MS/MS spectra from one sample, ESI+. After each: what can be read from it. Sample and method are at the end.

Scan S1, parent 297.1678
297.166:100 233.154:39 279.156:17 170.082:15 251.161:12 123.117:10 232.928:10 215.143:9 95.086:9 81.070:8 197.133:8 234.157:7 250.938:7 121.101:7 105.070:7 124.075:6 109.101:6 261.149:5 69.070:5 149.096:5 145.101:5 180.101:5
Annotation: Low-mass fragments fit 145.101 C11H13+, 123.117 C9H15+, 121.101 C9H13+, 109.101 C8H13+, 105.070 C8H9+, 95.086 C7H11+, 81.070 C6H9+, 69.070 C5H9+. Observed at 3.2 min.

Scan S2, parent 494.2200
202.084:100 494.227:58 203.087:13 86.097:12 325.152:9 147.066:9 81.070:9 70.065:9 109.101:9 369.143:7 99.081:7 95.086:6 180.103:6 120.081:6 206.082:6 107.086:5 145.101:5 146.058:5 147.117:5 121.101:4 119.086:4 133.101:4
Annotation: Low-mass fragments fit 145.101 C11H13+, 120.081 C8H10N+, 109.101 C8H13+, 107.086 C8H11+, 95.086 C7H11+, 86.097 C5H12N+, 81.070 C6H9+, 70.065 C4H8N+. Observed at 3.2 min.

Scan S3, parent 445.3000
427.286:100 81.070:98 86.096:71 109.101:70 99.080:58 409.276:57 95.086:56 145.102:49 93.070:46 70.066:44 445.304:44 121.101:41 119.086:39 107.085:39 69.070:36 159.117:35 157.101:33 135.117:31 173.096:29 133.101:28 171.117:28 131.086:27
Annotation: Low-mass fragments fit 171.117 C13H15+, 159.117 C12H15+, 157.101 C12H13+, 145.102 C11H13+, 135.117 C10H15+, 133.101 C10H13+, 131.086 C10H11+, 121.101 C9H13+, 119.086 C9H11+, 109.101 C8H13+, 107.085 C8H11+, 95.086 C7H11+, 93.070 C7H9+, 86.096 C5H12N+, 81.070 C6H9+, 70.066 C4H8N+, 69.070 C5H9+. Commonly read as 86.096 (leucine or isoleucine immonium), 70.066 (proline immonium), though other structures fit. Observed at 3.2 min.

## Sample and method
Sample origin: Rattus norvegicus
Acquired on: Q Exactive
This injection: material: feces
Title: ONR RatStudy
Keywords: Sleep Deprivation
Accession: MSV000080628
